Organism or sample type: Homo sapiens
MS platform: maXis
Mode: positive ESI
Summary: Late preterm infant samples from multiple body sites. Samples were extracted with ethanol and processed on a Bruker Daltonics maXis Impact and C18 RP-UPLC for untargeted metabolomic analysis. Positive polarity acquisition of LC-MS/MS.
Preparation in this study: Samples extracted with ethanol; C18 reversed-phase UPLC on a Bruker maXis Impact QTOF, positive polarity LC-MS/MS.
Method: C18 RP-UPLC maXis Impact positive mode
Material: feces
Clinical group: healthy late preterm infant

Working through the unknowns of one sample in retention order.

add_spectrum(spectrum="F1", rt_seconds=429, selected_ion_mz=343.1577, mzs=[95.048, 105.035, 106.040, 149.062, 150.986, 163.077, 164.081, 212.986, 283.027, 341.271], intensities=[3, 100, 4, 16, 6, 76, 8, 5, 4, 5], label=["", "C7H5O+", "", "", "", "C10H11O2+", "", "", "", ""])
Interpretation: Tentatively Di(propylene glycol) dibenzoate, CC(COCC(C)OC(=O)c1ccccc1)OC(=O)c1ccccc1 (C20H22O5, [M+H]+).
Structure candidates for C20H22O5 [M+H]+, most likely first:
- Di(propylene glycol) dibenzoate, CC(COCC(C)OC(=O)c1ccccc1)OC(=O)c1ccccc1, p=0.59
- 2-(2-benzoyloxypropoxy)propyl benzoate, CC(COC(=O)c1ccccc1)OCC(C)OC(=O)c1ccccc1, p=0.11
- 3-(3-benzoyloxypropoxy)propyl benzoate, O=C(OCCCOCCCOC(=O)c1ccccc1)c1ccccc1, p=0.10
- 2-(1-benzoyloxypropan-2-yloxy)propyl benzoate, CC(COC(=O)c1ccccc1)OC(C)COC(=O)c1ccccc1, p=0.09
- not listed, p=0.11

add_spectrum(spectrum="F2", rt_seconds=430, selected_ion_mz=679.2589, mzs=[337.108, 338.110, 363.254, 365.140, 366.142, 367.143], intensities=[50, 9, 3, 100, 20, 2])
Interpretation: Candidate ion formulas, none certain: C33H43O15+ 0.39.

add_spectrum(spectrum="F3", rt_seconds=433, selected_ion_mz=343.1578, mzs=[105.034, 106.036, 149.060, 163.078, 164.082, 168.994, 195.011, 212.985, 239.006, 283.029], intensities=[100, 6, 12, 74, 7, 3, 5, 5, 3, 4], label=["C7H5O+", "", "", "C10H11O2+", "", "", "", "", "", ""])
Interpretation: [M+H]+ of C20H22O5; probably Di(propylene glycol) dibenzoate, CC(COCC(C)OC(=O)c1ccccc1)OC(=O)c1ccccc1 or a near isomer. A better scan would help confirm this.
Structure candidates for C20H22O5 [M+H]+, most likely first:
- Di(propylene glycol) dibenzoate, CC(COCC(C)OC(=O)c1ccccc1)OC(=O)c1ccccc1, p=0.40
- 3-(3-benzoyloxypropoxy)propyl benzoate, O=C(OCCCOCCCOC(=O)c1ccccc1)c1ccccc1, p=0.17
- 2-(2-benzoyloxypropoxy)propyl benzoate, CC(COC(=O)c1ccccc1)OCC(C)OC(=O)c1ccccc1, p=0.11
- 3-(2-benzoyloxypropoxy)propyl benzoate, CC(COCCCOC(=O)c1ccccc1)OC(=O)c1ccccc1, p=0.07
- not listed, p=0.25

add_spectrum(spectrum="F4", rt_seconds=438, selected_ion_mz=702.5419, mzs=[89.061, 133.088, 177.116, 227.241, 337.105, 365.139, 391.092, 407.063, 685.515, 702.539], intensities=[53, 100, 64, 21, 21, 72, 21, 99, 26, 41], label=["C4H9O2+", "C6H13O3+", "", "", "", "", "", "", "C35H73O12+", "C35H76NO12+ precursor"])
Interpretation: Tentative composition C35H76NO12+.

add_spectrum(spectrum="F5", rt_seconds=440, selected_ion_mz=702.5448, mzs=[89.060, 133.087, 177.114, 365.139, 407.062, 409.057, 503.307, 685.517, 686.522, 702.541], intensities=[45, 100, 36, 70, 43, 11, 14, 21, 12, 31], label=["C4H9O2+", "C6H13O3+", "C8H17O4+", "", "", "", "C22H47O12+", "C35H73O12+", "", "C35H76NO12+ precursor"])
Interpretation: Tentative composition C35H76NO12+.
Structure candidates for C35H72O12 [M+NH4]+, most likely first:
- CCCCCCCCCCCCCOCCOCCOCCOCCOCCOCCOCCOCCOCCOCCOCCO, p=0.34
- CC(C)CCCCCCCCCCOCCOCCOCCOCCOCCOCCOCCOCCOCCOCCOCCO, p=0.04
- not listed, p=0.62

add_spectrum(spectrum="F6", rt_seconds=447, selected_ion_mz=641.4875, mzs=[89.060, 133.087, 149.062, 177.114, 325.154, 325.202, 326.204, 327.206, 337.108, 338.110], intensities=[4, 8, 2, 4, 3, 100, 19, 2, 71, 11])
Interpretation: Ion formula C33H69O11+; adduct and structure open. A better scan would help confirm this.

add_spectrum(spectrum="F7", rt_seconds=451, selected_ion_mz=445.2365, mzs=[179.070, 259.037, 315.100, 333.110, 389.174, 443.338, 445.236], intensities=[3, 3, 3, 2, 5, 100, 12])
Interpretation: Tentative composition C20H39NaO7P+. A better scan would help confirm this. Much of the strong signal is not assigned to this ion.

add_spectrum(spectrum="F8", rt_seconds=451, selected_ion_mz=423.2545, mzs=[134.985, 152.997, 153.999, 162.980, 180.992, 181.996, 199.002, 237.055], intensities=[11, 39, 2, 34, 100, 5, 15, 5], label=["C3H4O4P+", "C3H6O5P+", "", "C4H4O5P+", "C4H6O6P+", "", "", "C8H14O6P+"])
Interpretation: Tentatively dibutyl 2-dibutoxyphosphorylbutanedioate, CCCCOC(=O)CC(C(=O)OCCCC)P(=O)(OCCCC)OCCCC (C20H39O7P, [M+H]+). A better scan would help confirm this.
Structure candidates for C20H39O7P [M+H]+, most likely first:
- dibutyl 2-dibutoxyphosphorylbutanedioate, CCCCOC(=O)CC(C(=O)OCCCC)P(=O)(OCCCC)OCCCC, p=0.57
- not listed, p=0.43

add_spectrum(spectrum="F9", rt_seconds=452, selected_ion_mz=423.2543, mzs=[89.061, 133.089, 134.987, 152.996, 162.981, 179.003, 180.991, 181.995, 199.002, 237.055], intensities=[9, 7, 12, 49, 34, 3, 100, 5, 15, 5], label=["C4H9O2+", "", "", "C3H6O5P+", "C4H4O5P+", "", "C4H6O6P+", "", "", "C8H14O6P+"])
Interpretation: Tentative composition C20H40O7P+. A better scan would help confirm this.
Structure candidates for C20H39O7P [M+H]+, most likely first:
- dibutyl 2-dibutoxyphosphorylbutanedioate, CCCCOC(=O)CC(C(=O)OCCCC)P(=O)(OCCCC)OCCCC, p=0.33
- not listed, p=0.67

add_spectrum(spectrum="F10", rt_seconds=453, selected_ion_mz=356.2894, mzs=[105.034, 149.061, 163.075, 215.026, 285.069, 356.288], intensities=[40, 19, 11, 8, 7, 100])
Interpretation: Candidate ion formulas, none certain: C19H38N3O3+ 0.39.

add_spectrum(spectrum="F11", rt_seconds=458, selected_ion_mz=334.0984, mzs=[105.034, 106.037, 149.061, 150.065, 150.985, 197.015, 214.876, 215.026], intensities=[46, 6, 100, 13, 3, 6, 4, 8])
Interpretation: Not annotated.

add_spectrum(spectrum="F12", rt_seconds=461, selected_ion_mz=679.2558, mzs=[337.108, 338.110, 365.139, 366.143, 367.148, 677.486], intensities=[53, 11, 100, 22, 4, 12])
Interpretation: Candidate ion formulas, none certain: C31H44NaO15+ 0.09.

add_spectrum(spectrum="F13", rt_seconds=464, selected_ion_mz=343.1577, mzs=[105.035, 106.040, 149.061, 150.987, 163.077, 164.081, 195.013, 212.984, 239.002, 283.029], intensities=[100, 10, 24, 7, 74, 6, 6, 9, 5, 8], label=["C7H5O+", "", "", "", "C10H11O2+", "", "", "", "", ""])
Interpretation: Tentatively Di(propylene glycol) dibenzoate, CC(COCC(C)OC(=O)c1ccccc1)OC(=O)c1ccccc1 (C20H22O5, [M+H]+). Likely class: Benzene and substituted derivatives.
Structure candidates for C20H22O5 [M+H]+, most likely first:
- Di(propylene glycol) dibenzoate, CC(COCC(C)OC(=O)c1ccccc1)OC(=O)c1ccccc1, p=0.58
- 2-(2-benzoyloxypropoxy)propyl benzoate, CC(COC(=O)c1ccccc1)OCC(C)OC(=O)c1ccccc1, p=0.11
- 3-(3-benzoyloxypropoxy)propyl benzoate, O=C(OCCCOCCCOC(=O)c1ccccc1)c1ccccc1, p=0.10
- 2-(1-benzoyloxypropan-2-yloxy)propyl benzoate, CC(COC(=O)c1ccccc1)OC(C)COC(=O)c1ccccc1, p=0.09
- not listed, p=0.12

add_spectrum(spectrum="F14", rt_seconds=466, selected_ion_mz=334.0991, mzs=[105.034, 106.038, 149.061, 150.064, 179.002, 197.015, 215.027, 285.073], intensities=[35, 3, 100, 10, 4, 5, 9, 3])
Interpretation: No annotation.

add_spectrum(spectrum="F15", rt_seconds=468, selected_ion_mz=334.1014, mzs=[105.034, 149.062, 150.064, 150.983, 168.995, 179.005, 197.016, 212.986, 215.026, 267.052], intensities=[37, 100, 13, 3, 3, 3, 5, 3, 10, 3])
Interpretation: Candidate ion formulas, none certain: C16H17FN3O2S+ 0.11.

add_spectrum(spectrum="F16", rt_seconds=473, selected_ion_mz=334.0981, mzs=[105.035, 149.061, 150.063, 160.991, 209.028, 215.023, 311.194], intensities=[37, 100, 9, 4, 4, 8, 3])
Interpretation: Unknown.

add_spectrum(spectrum="F17", rt_seconds=481, selected_ion_mz=345.2441, mzs=[95.056, 105.035, 106.038, 149.060, 163.077, 164.081, 283.031, 343.192, 345.242], intensities=[3, 100, 8, 9, 82, 14, 4, 5, 13], label=["", "C7H5O+", "", "", "C10H11O2+", "", "", "", "C20H34NaO3+ precursor"])
Interpretation: Tentative composition C20H34NaO3+. This ion alone may not settle the call.

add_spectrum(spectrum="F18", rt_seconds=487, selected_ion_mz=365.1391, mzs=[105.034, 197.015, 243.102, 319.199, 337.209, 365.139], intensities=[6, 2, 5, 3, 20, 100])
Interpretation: Ion formula C20H22NaO5+; adduct and structure open. A better scan would help confirm this.

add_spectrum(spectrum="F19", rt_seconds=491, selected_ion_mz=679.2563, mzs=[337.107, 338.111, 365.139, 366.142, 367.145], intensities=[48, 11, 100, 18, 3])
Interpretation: Candidate ion formulas, none certain: C31H44NaO15+ 0.09.

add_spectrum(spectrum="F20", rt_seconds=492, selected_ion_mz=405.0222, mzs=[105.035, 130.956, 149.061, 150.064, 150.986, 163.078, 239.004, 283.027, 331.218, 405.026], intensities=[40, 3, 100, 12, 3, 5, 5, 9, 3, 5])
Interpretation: Candidate ion formulas, none certain: C16H14NaO9S+ 0.22.

add_spectrum(spectrum="F21", rt_seconds=498, selected_ion_mz=343.1581, mzs=[77.041, 95.049, 105.035, 106.038, 149.063, 163.077, 164.081, 239.001, 283.029, 285.029], intensities=[4, 2, 100, 5, 10, 80, 5, 4, 2, 2], label=["", "", "C7H5O+", "", "", "C10H11O2+", "", "", "", ""])
Interpretation: Tentatively Di(propylene glycol) dibenzoate, CC(COCC(C)OC(=O)c1ccccc1)OC(=O)c1ccccc1 (C20H22O5, [M+H]+).
Structure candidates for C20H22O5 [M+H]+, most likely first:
- Di(propylene glycol) dibenzoate, CC(COCC(C)OC(=O)c1ccccc1)OC(=O)c1ccccc1, p=0.60
- 2-(2-benzoyloxypropoxy)propyl benzoate, CC(COC(=O)c1ccccc1)OCC(C)OC(=O)c1ccccc1, p=0.11
- 3-(3-benzoyloxypropoxy)propyl benzoate, O=C(OCCCOCCCOC(=O)c1ccccc1)c1ccccc1, p=0.10
- 2-(1-benzoyloxypropan-2-yloxy)propyl benzoate, CC(COC(=O)c1ccccc1)OC(C)COC(=O)c1ccccc1, p=0.09
- not listed, p=0.10

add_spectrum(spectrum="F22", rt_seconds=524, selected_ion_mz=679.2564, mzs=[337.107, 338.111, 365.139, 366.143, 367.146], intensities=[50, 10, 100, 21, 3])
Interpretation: Candidate ion formulas, none certain: C33H43O15+ 0.18.

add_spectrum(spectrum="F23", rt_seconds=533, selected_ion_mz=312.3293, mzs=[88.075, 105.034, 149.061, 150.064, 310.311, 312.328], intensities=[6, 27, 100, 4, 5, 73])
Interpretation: Ion formula C20H42NO+; adduct and structure open. A better scan would help confirm this.

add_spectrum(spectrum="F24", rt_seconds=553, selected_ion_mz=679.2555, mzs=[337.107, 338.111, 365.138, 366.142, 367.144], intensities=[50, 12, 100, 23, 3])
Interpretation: Candidate ion formulas, none certain: C40H39O10+ 0.21.

add_spectrum(spectrum="F25", rt_seconds=562, selected_ion_mz=343.1566, mzs=[105.034, 106.037, 163.077, 164.077, 341.265], intensities=[100, 12, 100, 5, 4], label=["C7H5O+", "", "C10H11O2+", "", ""])
Interpretation: Tentatively Di(propylene glycol) dibenzoate, CC(COCC(C)OC(=O)c1ccccc1)OC(=O)c1ccccc1 (C20H22O5, [M+H]+).
Structure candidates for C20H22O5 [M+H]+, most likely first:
- Di(propylene glycol) dibenzoate, CC(COCC(C)OC(=O)c1ccccc1)OC(=O)c1ccccc1, p=0.61
- 2-(2-benzoyloxypropoxy)propyl benzoate, CC(COC(=O)c1ccccc1)OCC(C)OC(=O)c1ccccc1, p=0.11
- 3-(3-benzoyloxypropoxy)propyl benzoate, O=C(OCCCOCCCOC(=O)c1ccccc1)c1ccccc1, p=0.10
- 2-(1-benzoyloxypropan-2-yloxy)propyl benzoate, CC(COC(=O)c1ccccc1)OC(C)COC(=O)c1ccccc1, p=0.09
- not listed, p=0.09

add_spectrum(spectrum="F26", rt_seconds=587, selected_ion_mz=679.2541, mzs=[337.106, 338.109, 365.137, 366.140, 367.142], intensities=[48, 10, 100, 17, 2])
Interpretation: Candidate ion formulas, none certain: C40H39O10+ 0.21.

add_spectrum(spectrum="F27", rt_seconds=589, selected_ion_mz=315.1247, mzs=[105.034, 106.036, 149.061, 150.065], intensities=[33, 3, 100, 10], label=["C7H5O+", "", "", ""])
Interpretation: [M+H]+ of C18H18O5; probably Diethylene glycol dibenzoate, O=C(OCCOCCOC(=O)c1ccccc1)c1ccccc1 or a near isomer.
Structure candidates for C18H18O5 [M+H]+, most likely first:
- Diethylene glycol dibenzoate, O=C(OCCOCCOC(=O)c1ccccc1)c1ccccc1, p=0.42
- not listed, p=0.58

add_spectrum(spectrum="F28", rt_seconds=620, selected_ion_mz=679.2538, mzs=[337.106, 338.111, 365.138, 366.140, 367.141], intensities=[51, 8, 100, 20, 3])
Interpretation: Candidate ion formulas, none certain: C40H39O10+ 0.17.

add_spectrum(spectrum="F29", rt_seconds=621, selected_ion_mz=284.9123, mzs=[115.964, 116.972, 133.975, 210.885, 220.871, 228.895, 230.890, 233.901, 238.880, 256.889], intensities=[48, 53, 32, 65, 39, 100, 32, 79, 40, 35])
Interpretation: Likely inorganic or metal-containing ion.

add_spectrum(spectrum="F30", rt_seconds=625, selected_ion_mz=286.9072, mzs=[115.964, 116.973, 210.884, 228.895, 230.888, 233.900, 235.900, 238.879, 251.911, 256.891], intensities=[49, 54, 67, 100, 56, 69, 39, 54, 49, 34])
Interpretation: Likely inorganic or metal-containing ion.

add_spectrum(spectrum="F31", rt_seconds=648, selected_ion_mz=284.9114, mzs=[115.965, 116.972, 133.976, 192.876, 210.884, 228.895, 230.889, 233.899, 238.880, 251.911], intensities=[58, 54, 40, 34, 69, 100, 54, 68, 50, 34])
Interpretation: Likely inorganic or metal-containing ion.

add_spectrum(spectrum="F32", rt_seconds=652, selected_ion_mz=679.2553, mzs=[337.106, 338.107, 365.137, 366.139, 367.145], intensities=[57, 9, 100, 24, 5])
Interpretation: Candidate ion formulas, none certain: C28H43N2O17+ 0.09.

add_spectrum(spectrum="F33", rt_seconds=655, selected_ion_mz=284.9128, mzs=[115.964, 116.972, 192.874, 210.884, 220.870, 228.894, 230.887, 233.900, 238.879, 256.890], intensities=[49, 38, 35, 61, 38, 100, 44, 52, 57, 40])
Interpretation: Likely inorganic or metal-containing ion.

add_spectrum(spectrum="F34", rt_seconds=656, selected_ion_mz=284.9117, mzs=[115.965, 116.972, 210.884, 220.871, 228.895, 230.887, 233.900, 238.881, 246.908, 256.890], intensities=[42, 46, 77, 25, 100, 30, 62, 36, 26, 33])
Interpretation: Likely inorganic or metal-containing ion.
